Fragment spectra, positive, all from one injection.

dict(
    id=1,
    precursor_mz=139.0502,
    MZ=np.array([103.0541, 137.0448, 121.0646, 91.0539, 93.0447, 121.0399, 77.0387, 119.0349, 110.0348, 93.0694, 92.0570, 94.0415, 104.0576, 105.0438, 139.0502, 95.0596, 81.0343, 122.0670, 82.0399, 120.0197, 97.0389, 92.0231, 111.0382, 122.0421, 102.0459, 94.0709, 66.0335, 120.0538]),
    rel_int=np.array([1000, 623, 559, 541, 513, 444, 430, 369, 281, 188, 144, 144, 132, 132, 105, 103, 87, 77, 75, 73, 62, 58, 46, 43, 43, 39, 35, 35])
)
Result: Fragments: 121.0399 C6H5N2O+, 95.0596 C5H7N2+, 93.0447 C5H5N2+, 81.0343 C5H5O+. Likely formula C6H6N2O2 ([M+H]+, ion C6H7N2O2+). Some main peaks are unassigned, so the spectrum may be mixed. It comes off at 0.4 min.

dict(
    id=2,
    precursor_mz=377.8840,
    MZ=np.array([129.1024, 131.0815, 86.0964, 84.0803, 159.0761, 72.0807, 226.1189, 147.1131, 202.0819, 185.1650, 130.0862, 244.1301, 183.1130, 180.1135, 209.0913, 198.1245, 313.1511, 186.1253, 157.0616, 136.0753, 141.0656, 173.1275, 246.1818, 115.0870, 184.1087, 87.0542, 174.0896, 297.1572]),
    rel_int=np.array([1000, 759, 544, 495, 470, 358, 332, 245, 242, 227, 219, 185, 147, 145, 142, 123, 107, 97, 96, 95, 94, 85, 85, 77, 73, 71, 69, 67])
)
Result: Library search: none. Formula: undetermined. Low-mass fragments fit 131.0815 C5H11N2O2+, 129.1024 C6H13N2O+, 86.0964 C5H12N+. It comes off at 3.1 min.

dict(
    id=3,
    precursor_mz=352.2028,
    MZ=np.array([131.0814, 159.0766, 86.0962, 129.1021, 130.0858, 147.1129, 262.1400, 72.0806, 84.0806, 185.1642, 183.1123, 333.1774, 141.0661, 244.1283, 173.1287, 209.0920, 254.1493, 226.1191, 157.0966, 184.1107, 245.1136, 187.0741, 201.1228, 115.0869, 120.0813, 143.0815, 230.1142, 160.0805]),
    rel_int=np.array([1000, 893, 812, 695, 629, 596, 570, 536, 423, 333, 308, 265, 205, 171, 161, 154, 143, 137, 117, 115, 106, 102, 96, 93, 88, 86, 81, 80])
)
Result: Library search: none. Formula: undetermined. Low-mass fragments fit 159.0766 C6H11N2O3+, 131.0814 C5H11N2O2+, 86.0962 C5H12N+. It comes off at 3.0 min.

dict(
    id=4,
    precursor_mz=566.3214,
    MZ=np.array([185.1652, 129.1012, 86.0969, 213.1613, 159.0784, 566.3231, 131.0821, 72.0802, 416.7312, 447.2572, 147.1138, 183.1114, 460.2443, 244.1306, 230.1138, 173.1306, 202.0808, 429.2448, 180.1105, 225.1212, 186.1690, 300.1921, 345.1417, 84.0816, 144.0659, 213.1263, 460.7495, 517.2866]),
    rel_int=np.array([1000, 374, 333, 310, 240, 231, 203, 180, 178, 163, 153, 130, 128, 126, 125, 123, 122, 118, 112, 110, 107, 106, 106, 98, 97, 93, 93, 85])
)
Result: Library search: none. Formula: undetermined. Low-mass fragments fit 86.0969 C5H12N+, 84.0816 C5H10N+, 72.0802 C4H10N+. It comes off at 3.1 min.

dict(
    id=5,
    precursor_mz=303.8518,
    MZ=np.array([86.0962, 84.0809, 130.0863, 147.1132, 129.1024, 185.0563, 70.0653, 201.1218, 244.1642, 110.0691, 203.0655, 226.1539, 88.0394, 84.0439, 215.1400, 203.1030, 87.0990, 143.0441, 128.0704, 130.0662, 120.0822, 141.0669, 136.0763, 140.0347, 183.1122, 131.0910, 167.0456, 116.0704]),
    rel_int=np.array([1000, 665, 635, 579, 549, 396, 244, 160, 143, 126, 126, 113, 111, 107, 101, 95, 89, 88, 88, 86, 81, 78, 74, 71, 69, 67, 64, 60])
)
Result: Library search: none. Formula: undetermined. Low-mass fragments fit 86.0962 C5H12N+, 84.0809 C5H10N+, 70.0653 C4H8N+. It comes off at 3.1 min.

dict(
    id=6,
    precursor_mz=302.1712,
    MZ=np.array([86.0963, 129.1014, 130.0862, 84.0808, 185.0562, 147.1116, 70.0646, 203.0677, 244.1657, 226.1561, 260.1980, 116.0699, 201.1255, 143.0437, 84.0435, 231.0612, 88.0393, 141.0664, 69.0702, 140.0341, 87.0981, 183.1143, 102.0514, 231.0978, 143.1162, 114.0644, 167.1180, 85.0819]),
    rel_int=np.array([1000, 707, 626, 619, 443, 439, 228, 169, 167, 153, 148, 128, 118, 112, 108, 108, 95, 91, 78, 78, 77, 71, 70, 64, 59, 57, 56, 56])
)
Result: Ion formula probably C13H24N3O5+. This ion alone may not settle the call. It comes off at 3.1 min.

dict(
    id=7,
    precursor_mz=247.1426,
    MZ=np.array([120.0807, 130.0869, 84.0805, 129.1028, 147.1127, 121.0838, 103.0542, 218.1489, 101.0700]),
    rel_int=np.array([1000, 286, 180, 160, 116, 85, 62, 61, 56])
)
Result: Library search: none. Formula: undetermined. Low-mass fragments fit 130.0869 C6H12NO2+, 120.0807 C8H10N+, 84.0805 C5H10N+. It comes off at 2.8 min.

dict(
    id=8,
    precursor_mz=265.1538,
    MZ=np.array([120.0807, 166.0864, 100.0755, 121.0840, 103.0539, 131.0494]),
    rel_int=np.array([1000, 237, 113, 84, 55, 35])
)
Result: [M+H]+ of C14H20N2O3; a weak lead is 2-(5-aminopentanoylamino)-3-phenylpropanoic acid, NCCCCC(=O)NC(Cc1ccccc1)C(=O)O or something close to it. It comes off at 1.2 min.
Structure candidates for C14H20N2O3 [M+H]+, most likely first: 24% 2-(5-aminopentanoylamino)-3-phenylpropanoic acid, NCCCCC(=O)NC(Cc1ccccc1)C(=O)O; 11% 2-(4-aminopentanoylamino)-3-phenylpropanoic acid, CC(N)CCC(=O)NC(Cc1ccccc1)C(=O)O; 4% 2-[(4-amino-2-methylbutanoyl)amino]-3-phenylpropanoic acid, CC(CCN)C(=O)NC(Cc1ccccc1)C(=O)O; 61% none of these

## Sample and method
Sample origin: Acinonyx jubatus
Mass spectrometer: maXis
Study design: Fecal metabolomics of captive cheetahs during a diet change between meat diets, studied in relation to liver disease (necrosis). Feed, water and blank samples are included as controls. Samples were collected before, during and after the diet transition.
Material: feces
Health: healthy
Method: C18 positive ESI maXis
Project: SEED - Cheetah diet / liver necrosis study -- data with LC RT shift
